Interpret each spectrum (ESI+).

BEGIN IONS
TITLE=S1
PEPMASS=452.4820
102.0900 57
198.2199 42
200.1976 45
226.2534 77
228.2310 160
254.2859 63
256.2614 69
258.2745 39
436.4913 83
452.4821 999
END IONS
Tentative composition C30H62NO+. A better scan would help confirm this. Eluted at 11.6 min.

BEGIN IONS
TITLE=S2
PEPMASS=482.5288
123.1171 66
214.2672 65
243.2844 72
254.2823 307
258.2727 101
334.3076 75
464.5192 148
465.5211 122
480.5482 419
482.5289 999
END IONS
The ion is C32H68NO+. A better scan would help confirm this. Eluted at 9.4 min.

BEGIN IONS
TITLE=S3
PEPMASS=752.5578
184.0721 999
233.2272 234 C17H29+
337.2749 292 C21H37O3+
360.2634 268 C19H39NO3P+
361.2748 747 C23H37O3+
362.2751 383
392.2869 287
613.5555 236 C41H73O3+
667.2388 321
669.2357 242
END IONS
Tentative composition C43H79NO7P+. Estimated probability 0.84. Eluted at 11.5 min.

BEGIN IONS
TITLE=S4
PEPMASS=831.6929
124.0863 246
165.1112 199 C7H17O4+
166.0979 751
167.1005 184
170.0940 151 C5H17NO3P+
173.0938 94
184.0734 999
264.2690 154 C18H34N+
649.6244 114
831.6863 180 C47H96N2O7P+ (precursor)
END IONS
A weak lead: SM 42:1;O3, C47H95N2O7P, [M+H]+. Estimated probability 0.51. Eluted at 11.0 min.

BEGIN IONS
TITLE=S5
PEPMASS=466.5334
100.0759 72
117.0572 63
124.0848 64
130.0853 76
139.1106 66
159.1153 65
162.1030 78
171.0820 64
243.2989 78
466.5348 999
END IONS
Tentative composition C32H68N+. A better scan would help confirm this. Eluted at 8.7 min.

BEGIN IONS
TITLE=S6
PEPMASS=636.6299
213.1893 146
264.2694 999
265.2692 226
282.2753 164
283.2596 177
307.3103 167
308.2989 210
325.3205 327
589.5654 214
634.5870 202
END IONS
A weak lead: Cer 41:1;O2, C41H81NO3, [M+H]+. Much of the strong signal is not assigned to this ion. Eluted at 11.6 min.

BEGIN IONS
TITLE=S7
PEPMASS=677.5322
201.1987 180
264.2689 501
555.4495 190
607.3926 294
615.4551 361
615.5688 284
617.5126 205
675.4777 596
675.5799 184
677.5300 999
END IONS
Losses from the precursor: C2H4O2 to 617.5126. Eluted at 11.4 min.

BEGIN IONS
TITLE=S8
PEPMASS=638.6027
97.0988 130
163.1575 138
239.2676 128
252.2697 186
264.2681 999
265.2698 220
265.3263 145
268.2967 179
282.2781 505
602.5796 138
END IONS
Losses from the precursor: 2 H2O to 602.5796. Eluted at 11.6 min.

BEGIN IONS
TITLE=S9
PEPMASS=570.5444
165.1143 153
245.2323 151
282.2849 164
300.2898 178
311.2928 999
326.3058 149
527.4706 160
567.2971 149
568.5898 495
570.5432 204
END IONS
Tentative composition C35H72NO4+. A better scan would help confirm this. Eluted at 11.5 min.

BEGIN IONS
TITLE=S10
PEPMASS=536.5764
101.0692 9
256.2621 9 C16H34NO+
264.2688 24 C18H34N+
270.3164 9 C18H40N+
284.2949 90 C18H38NO+
285.2974 14
377.1873 8
520.5426 8 C35H70NO+
533.3813 9
536.5768 999 C36H74NO+ (precursor)
END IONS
[M+H]+ of C36H73NO; probably N-octadecyloctadecanamide, CCCCCCCCCCCCCCCCCCNC(=O)CCCCCCCCCCCCCCCCC or a near isomer. Estimated probability 0.70. Eluted at 10.1 min.
Candidates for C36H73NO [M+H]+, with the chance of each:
- N-octadecyloctadecanamide, CCCCCCCCCCCCCCCCCCNC(=O)CCCCCCCCCCCCCCCCC, p=0.70
- 16-methyl-N-(16-methylheptadecyl)heptadecanamide, CC(C)CCCCCCCCCCCCCCCNC(=O)CCCCCCCCCCCCCCC(C)C, p=0.07
- not listed, p=0.23

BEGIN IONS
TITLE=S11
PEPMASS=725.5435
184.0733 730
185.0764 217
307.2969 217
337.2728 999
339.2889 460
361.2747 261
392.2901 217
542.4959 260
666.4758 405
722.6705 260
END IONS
Unknown. Eluted at 9.6 min.

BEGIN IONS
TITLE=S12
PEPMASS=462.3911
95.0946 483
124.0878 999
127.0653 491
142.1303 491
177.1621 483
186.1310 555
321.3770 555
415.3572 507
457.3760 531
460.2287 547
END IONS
Tentative composition C27H53NNaO3+. This ion alone may not settle the call. Much of the strong signal is not assigned to this ion. Eluted at 10.8 min.

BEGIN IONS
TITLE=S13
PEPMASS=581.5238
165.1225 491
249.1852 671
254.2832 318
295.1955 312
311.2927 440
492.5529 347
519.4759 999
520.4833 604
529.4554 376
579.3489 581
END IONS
Fragments with one fitting formula: 165.1225 C6H17N2O3+. Ranked ion formulas (unconfirmed): C35H69N2O4+, score 0.32. Eluted at 11.5 min.

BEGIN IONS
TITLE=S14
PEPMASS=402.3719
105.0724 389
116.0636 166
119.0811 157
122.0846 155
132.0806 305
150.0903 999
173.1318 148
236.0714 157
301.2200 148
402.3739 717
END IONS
Tentative composition C27H48NO+. A better scan would help confirm this. Much of the strong signal is not assigned to this ion. Eluted at 11.0 min.

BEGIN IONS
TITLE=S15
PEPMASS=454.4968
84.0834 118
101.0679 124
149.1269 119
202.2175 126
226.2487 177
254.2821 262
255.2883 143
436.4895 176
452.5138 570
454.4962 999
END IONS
The ion is C30H64NO+. A better scan would help confirm this. Eluted at 10.6 min.

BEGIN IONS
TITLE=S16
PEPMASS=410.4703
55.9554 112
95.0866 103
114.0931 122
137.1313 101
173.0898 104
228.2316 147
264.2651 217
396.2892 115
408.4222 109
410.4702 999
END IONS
Tentative composition C28H60N+. A better scan would help confirm this. Eluted at 11.6 min.

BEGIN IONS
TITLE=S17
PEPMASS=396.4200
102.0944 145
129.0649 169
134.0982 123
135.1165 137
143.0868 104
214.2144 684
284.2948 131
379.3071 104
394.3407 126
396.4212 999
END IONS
Tentative composition C26H54NO+. Eluted at 11.4 min.

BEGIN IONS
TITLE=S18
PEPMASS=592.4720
76.9503 180
97.1006 197 C7H13+
104.1059 999 C5H14NO+
177.0898 180 C11H13O2+
184.0737 953
411.3809 329 C26H51O3+
533.4198 237
590.4430 184
590.5963 289
592.4734 894 C32H67NO6P+ (precursor)
END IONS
Probably LPC O-24:1, C32H66NO6P, as [M+H]+. Estimated probability 0.74. Eluted at 9.5 min.

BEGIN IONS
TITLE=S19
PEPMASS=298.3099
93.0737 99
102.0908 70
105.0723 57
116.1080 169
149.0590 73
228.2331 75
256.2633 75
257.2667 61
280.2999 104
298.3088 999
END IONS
The ion is C19H40NO+. Eluted at 9.4 min.

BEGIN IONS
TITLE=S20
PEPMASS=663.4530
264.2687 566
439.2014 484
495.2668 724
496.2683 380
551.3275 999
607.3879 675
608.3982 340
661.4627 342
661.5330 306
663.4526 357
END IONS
[M+H]+ of C42H63O4P; a weak lead is Tris(2,4-di-tert-butylphenyl)phosphate, CC(C)(C)c1ccc(OP(=O)(Oc2ccc(C(C)(C)C)cc2C(C)(C)C)Oc2ccc(C(C)(C)C)cc2C(C)(C)C)c(C(C)(C)C)c1 or something close to it. Much of the strong signal is not assigned to this ion. Eluted at 10.6 min.

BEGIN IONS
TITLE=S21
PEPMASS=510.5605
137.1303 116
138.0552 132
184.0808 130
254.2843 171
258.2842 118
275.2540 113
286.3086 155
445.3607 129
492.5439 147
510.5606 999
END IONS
Tentative composition C34H72NO+. Much of the strong signal is not assigned to this ion. Eluted at 8.9 min.

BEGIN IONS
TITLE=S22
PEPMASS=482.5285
226.2513 67 C15H32N+
244.2658 54
254.2833 262 C17H36N+
255.2879 59
258.2764 74
282.3147 107 C19H40N+
286.3087 66 C18H40NO+
464.5165 177 C32H66N+
480.5499 423
482.5296 999 C32H68NO+ (precursor)
END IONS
C32H68NO+; most likely C32H67NO as [M+H]+. No structure assigned. A better scan would help confirm this. Estimated probability 0.82. Eluted at 9.9 min.
Candidates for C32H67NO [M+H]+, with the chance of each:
- N-hexadecylhexadecan-1-amine oxide, CCCCCCCCCCCCCCCC[NH+]([O-])CCCCCCCCCCCCCCCC, p=0.24
- not listed, p=0.76

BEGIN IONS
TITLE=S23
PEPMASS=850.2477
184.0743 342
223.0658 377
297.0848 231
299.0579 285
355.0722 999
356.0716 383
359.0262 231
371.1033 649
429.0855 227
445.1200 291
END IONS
Likely siloxane background ion. A better scan would help confirm this. Estimated probability 0.93. Eluted at 11.7 min.

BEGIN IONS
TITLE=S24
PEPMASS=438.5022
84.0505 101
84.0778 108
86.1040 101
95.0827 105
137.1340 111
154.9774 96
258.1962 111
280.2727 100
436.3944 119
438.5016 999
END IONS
Tentative composition C30H64N+. A better scan would help confirm this. Eluted at 9.2 min.

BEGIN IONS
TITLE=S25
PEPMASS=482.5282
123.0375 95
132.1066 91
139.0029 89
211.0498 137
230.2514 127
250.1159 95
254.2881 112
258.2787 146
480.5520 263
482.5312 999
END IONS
The ion is C32H68NO+. A better scan would help confirm this. Eluted at 8.9 min.

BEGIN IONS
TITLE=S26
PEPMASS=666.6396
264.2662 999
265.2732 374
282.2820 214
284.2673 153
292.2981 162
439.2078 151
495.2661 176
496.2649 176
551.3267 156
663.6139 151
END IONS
The ion is C42H84NO4+. A better scan would help confirm this. Much of the strong signal is not assigned to this ion. Eluted at 11.2 min.

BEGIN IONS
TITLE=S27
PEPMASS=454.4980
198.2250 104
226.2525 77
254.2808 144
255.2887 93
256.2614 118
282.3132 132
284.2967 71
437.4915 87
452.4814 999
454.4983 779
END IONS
The ion is C30H64NO+. A better scan would help confirm this. Eluted at 11.6 min.

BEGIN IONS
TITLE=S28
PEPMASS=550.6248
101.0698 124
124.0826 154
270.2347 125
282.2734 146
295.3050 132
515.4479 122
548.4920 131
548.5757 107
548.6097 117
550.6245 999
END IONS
Tentative composition C38H80N+. A better scan would help confirm this. Much of the strong signal is not assigned to this ion. Eluted at 10.0 min.

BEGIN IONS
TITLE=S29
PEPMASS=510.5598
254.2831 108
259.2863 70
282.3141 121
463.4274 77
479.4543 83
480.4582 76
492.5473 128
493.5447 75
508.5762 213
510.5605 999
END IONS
Tentative composition C34H72NO+. A better scan would help confirm this. Eluted at 9.4 min.

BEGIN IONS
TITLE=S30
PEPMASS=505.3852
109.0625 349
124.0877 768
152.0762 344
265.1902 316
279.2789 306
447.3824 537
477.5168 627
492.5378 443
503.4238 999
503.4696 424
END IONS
Unassigned. Eluted at 10.4 min.

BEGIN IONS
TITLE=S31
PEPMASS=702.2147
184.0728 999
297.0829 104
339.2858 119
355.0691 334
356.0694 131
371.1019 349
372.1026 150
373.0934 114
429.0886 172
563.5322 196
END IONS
Likely siloxane background ion. A better scan would help confirm this. Estimated probability 0.93. Eluted at 10.2 min.

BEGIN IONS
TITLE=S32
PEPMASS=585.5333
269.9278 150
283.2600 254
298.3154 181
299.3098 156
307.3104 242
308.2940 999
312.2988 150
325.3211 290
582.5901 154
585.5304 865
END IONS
Tentative composition C36H70N2NaO2+. This ion alone may not settle the call. Eluted at 11.1 min.

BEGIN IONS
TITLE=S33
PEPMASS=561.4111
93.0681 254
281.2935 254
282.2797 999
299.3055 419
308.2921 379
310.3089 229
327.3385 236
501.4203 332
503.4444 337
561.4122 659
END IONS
Unassigned. Eluted at 11.3 min.

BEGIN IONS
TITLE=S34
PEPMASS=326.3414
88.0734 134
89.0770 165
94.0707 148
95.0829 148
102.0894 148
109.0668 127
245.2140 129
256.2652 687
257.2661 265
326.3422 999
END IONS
Tentative composition C21H44NO+. Much of the strong signal is not assigned to this ion. Eluted at 9.7 min.

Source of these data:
Organism listed for the study: Pseudomonas aeruginosa group
MS platform: maXis
Run details: material: sputum culture in artificial CF medium; setting: pH 7; health: cystic fibrosis
Data set: WinCF pH Experiments
Repository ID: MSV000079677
